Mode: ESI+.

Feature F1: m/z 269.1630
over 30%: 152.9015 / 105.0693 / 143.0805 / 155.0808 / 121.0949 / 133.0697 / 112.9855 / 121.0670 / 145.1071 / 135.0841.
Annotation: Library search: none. Formula: undetermined. RT 1026 s.

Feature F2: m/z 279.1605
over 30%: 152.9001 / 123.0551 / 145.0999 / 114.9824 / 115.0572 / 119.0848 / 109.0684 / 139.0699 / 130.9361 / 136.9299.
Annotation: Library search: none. Formula: undetermined. RT 1033 s.

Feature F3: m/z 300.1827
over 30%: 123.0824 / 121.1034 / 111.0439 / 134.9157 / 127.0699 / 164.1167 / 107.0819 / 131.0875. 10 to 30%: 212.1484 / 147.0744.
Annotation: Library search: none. Formula: undetermined. RT 1016 s.

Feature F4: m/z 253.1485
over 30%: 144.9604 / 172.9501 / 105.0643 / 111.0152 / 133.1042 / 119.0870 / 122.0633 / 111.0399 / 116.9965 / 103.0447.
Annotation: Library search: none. Formula: undetermined. RT 1008 s.

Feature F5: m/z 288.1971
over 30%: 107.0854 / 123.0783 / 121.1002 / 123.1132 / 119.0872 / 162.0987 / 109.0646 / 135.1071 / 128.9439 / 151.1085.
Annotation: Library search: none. Formula: undetermined. Low-mass fragments fit 109.0646 C7H9O+, 107.0854 C8H11+. RT 1028 s.

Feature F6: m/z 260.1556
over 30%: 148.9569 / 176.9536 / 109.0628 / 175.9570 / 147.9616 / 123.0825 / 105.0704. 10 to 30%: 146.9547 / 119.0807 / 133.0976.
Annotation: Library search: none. Formula: undetermined. RT 1035 s.

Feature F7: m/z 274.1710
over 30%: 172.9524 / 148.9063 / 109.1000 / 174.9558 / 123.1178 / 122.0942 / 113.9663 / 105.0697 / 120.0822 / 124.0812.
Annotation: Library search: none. Formula: undetermined. RT 1029 s.

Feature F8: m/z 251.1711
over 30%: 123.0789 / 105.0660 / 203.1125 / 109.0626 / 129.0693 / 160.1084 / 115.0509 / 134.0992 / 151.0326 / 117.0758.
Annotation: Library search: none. Formula: undetermined. Losses from the precursor: C3H9NO2 to 160.1084. Low-mass fragments fit 160.1084 C6H14N3O2+, 105.0660 C3H9N2O2+. RT 1020 s.

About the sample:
Listed for the study as a whole: rat, mouse
Mass spectrometer: 6530 QTOF/MS
Preparation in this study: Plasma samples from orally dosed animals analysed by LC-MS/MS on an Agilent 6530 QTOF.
Run details: time: 4 h; material: plasma
Study: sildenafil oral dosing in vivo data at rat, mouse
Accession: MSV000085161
